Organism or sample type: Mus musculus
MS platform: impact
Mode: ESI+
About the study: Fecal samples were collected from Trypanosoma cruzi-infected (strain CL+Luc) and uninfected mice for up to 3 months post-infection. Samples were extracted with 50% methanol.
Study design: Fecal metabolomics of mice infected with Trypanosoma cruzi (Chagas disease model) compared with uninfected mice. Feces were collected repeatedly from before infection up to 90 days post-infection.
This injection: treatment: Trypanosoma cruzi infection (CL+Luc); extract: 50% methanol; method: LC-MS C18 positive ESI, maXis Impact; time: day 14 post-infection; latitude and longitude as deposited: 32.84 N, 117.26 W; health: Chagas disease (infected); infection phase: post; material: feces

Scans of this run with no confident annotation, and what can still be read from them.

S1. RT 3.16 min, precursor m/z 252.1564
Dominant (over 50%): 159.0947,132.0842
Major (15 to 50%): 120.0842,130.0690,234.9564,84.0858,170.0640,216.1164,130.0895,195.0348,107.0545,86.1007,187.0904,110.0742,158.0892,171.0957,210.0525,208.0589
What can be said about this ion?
Unassigned.

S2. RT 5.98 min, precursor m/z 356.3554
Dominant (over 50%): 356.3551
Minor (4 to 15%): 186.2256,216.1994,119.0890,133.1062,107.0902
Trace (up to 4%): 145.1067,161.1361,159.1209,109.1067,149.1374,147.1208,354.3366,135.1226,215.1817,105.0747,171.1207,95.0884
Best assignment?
Tentative composition C22H46NO2+.

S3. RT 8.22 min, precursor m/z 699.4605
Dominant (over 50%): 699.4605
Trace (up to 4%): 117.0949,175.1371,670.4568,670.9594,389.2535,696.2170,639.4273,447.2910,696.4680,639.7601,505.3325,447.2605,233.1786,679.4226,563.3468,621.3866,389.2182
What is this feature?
Unassigned.

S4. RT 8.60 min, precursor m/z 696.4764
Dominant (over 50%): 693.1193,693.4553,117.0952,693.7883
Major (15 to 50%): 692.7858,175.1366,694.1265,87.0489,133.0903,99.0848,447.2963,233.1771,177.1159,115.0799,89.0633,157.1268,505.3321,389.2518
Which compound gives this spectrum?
No annotation.

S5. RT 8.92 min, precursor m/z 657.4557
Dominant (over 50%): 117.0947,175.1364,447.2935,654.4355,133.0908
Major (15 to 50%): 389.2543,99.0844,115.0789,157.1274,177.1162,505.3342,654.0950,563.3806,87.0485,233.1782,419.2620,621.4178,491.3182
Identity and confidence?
Tentative composition C34H66NaO10+. The call may need more than this one scan. Some main peaks are unassigned, so the spectrum may be mixed.
